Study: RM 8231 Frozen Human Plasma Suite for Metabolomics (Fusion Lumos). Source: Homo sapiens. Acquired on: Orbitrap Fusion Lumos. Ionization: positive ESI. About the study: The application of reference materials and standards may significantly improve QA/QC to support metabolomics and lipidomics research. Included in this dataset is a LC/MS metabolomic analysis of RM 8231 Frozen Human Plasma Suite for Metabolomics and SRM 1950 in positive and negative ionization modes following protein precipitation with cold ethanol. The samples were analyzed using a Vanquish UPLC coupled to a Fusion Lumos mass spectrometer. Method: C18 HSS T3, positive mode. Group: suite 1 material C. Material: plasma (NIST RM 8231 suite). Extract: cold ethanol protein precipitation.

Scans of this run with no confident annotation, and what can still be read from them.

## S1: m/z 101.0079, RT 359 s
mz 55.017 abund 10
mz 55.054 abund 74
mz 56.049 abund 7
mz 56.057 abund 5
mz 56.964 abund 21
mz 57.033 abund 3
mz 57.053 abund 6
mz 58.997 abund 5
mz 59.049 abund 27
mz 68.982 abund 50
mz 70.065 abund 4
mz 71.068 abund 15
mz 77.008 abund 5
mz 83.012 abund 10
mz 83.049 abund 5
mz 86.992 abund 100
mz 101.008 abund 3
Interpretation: Probably not a sample metabolite as such: magnesium adduct ion, MgC2H5O3+. A better scan would help confirm this. (p = 0.95)

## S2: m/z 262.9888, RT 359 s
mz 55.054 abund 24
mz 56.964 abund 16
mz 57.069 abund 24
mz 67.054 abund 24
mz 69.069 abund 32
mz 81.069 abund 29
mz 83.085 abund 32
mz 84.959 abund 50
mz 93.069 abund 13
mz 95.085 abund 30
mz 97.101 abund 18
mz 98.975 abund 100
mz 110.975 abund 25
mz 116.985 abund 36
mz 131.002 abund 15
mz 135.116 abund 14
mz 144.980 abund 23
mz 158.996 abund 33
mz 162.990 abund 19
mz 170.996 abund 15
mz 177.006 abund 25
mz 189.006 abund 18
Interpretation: By mass alone: 57.069 C4H9+, 55.054 C4H7+.

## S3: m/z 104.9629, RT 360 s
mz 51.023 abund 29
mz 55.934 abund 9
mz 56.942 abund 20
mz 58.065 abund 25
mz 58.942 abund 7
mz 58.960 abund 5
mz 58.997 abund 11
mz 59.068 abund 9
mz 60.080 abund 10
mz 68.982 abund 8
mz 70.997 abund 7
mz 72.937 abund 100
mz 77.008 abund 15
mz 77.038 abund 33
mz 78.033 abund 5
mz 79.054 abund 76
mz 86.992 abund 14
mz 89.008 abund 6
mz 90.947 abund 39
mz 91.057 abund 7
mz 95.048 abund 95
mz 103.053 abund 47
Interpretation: Neutral losses: CH4O to 72.937.

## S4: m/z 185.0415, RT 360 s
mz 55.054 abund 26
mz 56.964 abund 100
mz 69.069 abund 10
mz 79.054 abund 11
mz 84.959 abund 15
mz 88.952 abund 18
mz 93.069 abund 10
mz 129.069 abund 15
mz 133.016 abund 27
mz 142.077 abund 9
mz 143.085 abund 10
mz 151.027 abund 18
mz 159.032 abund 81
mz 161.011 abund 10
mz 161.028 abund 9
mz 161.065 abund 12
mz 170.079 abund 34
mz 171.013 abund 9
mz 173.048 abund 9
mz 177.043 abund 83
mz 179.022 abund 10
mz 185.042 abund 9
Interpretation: Best ion formula, uncertain: C6H10NaO5+. The call may need more than this one scan. Some main peaks are unassigned, so the spectrum may be mixed.

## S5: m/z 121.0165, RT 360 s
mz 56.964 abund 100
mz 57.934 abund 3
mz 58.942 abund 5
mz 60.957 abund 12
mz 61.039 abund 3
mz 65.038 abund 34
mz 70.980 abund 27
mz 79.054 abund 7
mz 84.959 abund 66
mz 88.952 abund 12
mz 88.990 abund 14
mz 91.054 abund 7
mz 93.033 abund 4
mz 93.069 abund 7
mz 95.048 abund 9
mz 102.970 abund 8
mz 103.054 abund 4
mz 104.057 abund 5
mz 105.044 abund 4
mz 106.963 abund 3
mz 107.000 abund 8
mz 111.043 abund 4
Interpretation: Probably not a sample metabolite as such: calcium adduct ion, CaC2H9O3+. (p = 0.84)

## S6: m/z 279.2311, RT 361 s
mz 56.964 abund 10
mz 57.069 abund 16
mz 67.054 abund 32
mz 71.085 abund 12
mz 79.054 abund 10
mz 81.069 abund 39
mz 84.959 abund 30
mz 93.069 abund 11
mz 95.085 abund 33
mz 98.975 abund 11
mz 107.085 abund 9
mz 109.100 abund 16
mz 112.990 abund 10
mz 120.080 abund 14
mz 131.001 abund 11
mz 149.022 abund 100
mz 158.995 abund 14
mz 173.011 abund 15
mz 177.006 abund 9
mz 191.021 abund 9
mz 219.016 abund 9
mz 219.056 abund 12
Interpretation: By mass alone: 95.085 C7H11+, 81.069 C6H9+, 67.054 C5H7+.

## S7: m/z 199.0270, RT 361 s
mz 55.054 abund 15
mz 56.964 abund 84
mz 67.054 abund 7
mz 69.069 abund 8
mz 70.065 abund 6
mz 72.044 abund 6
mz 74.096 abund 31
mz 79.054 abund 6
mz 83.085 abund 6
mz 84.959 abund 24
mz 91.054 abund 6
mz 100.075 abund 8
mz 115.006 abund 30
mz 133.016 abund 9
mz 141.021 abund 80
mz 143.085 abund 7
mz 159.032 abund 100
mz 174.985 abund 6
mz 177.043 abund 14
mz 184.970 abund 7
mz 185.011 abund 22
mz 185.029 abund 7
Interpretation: Probably not a sample metabolite as such: calcium adduct ion, CaC7H11O4+. (p = 0.63)

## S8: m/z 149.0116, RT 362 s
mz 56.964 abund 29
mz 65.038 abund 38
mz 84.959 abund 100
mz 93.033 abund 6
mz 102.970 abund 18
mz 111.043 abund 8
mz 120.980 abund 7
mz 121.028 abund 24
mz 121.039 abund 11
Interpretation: Probably not a sample metabolite as such: iron adduct ion, FeCH9N4O+. A better scan would help confirm this. (p = 0.95)

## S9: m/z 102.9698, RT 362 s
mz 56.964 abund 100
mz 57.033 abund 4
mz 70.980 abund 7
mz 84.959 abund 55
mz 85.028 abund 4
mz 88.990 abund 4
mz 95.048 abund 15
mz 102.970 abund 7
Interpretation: Probably not a sample metabolite as such: calcium adduct ion, CaCH3O3+. (p = 0.91)

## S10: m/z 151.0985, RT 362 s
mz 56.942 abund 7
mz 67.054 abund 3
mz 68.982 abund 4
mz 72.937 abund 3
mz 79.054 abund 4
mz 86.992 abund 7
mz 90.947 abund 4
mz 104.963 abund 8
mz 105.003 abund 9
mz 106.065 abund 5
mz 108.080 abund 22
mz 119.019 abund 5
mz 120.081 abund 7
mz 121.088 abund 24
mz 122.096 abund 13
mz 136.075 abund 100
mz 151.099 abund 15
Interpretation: Neutral losses: CH2O to 121.088. By mass alone: 108.080 C7H10N+.

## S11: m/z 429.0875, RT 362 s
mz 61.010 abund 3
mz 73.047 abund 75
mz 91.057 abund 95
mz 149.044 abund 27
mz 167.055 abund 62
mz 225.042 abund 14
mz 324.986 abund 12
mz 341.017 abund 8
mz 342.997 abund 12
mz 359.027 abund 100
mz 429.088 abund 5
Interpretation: Reads as siloxane background ion. (p = 0.95)

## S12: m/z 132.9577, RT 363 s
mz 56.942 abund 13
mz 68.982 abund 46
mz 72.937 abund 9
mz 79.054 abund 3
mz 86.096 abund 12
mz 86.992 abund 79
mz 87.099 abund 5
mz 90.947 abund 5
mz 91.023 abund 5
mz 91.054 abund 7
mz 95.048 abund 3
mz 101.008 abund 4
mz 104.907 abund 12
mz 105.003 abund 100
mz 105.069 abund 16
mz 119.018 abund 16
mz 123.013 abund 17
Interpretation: Unknown.

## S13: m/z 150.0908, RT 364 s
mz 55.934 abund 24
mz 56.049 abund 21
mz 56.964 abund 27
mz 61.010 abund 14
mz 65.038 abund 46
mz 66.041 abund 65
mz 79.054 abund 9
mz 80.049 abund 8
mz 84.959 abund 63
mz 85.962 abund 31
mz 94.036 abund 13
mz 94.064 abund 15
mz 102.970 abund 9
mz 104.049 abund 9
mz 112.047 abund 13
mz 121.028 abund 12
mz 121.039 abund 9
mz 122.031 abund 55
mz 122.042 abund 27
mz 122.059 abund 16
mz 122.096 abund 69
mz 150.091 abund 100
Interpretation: Neutral losses: CO to 122.096, C2H4 to 122.059, C2H6O to 104.049. Peaks explained: 122.096 C8H12N+, 65.038 C5H5+, 56.049 C3H6N+. Best ion formula, uncertain: C9H12NO+.

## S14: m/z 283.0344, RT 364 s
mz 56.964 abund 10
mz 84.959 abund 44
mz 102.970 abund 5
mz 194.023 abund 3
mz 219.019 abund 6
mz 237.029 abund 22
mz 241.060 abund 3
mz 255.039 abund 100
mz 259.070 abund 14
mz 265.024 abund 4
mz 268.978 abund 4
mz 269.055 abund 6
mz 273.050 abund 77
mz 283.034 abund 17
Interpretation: Probably not a sample metabolite as such: calcium adduct ion, CaC8H11N4O5+. (p = 0.64)

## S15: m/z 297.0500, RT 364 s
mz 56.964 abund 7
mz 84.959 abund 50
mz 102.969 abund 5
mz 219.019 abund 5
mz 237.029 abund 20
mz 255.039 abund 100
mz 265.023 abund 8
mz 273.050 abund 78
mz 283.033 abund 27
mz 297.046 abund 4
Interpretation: Neutral losses: C2H2O to 255.039, C2H4O2 to 237.029.

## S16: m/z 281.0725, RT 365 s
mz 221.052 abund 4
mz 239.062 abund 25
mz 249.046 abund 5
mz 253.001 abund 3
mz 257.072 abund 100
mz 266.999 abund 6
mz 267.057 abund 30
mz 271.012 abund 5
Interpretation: Neutral losses: C2H2O to 239.062. Ranked ion formulas (unconfirmed): C16H13N2OS+ (score 0.16, explains 64%).

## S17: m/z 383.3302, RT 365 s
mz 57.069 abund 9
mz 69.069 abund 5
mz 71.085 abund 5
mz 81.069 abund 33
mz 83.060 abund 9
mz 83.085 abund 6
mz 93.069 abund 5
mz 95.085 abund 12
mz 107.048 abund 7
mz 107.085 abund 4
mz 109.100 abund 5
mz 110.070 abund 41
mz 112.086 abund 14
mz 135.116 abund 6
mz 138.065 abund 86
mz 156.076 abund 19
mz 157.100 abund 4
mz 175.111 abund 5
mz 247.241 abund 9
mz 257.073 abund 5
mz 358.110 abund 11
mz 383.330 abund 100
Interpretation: The ion is C27H43O+. A better scan would help confirm this.

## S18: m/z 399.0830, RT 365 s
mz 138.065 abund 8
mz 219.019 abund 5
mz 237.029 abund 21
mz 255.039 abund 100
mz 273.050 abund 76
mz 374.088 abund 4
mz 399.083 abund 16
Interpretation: Neutral losses: C6H10O5 to 237.029. By mass alone: 138.065 C6H8N3O+.

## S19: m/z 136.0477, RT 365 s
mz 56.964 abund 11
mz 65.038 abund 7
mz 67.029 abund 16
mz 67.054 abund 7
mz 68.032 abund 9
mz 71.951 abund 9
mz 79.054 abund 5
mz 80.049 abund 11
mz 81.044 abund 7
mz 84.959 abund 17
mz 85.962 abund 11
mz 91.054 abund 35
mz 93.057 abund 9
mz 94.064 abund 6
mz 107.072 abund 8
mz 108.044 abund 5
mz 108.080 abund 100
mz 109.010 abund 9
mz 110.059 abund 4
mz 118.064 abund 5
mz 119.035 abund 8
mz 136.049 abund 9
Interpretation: The ion is C4H7N3NaO+. Another ion of the same compound would help confirm this.

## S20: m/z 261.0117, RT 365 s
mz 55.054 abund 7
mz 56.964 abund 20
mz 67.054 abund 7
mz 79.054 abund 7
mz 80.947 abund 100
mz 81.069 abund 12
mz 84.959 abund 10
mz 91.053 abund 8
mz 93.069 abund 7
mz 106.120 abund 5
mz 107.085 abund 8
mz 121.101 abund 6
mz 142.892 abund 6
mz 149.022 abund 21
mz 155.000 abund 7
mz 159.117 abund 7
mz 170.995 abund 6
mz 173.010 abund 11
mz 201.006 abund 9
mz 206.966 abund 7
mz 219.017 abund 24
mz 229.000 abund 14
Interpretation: By mass alone: 55.054 C4H7+.

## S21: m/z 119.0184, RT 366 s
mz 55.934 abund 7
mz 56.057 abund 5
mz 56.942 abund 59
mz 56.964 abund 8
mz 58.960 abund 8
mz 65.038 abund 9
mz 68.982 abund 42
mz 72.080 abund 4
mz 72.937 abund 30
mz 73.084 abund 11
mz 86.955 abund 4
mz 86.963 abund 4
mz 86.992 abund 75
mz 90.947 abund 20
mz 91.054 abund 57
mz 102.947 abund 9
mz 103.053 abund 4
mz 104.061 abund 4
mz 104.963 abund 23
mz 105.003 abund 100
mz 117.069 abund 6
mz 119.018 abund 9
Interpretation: Reads as inorganic or metal-containing ion. (p = 0.80)

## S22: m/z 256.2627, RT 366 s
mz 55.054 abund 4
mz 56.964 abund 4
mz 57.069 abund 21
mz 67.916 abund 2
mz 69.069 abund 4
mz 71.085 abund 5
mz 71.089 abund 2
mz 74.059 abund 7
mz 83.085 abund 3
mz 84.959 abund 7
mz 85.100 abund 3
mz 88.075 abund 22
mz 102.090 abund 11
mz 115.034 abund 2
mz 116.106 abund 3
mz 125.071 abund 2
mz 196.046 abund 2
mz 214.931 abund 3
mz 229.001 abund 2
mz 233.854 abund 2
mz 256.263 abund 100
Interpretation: Fragment formulas: 88.075 C4H10NO+, 57.069 C4H9+. Likely Palmitamide, CCCCCCCCCCCCCCCC(N)=O or a close isomer (C16H33NO, [M+H]+). (p = 0.77).
Structure candidates for C16H33NO [M+H]+, most likely first: Palmitamide, CCCCCCCCCCCCCCCC(N)=O 44%; other 56%
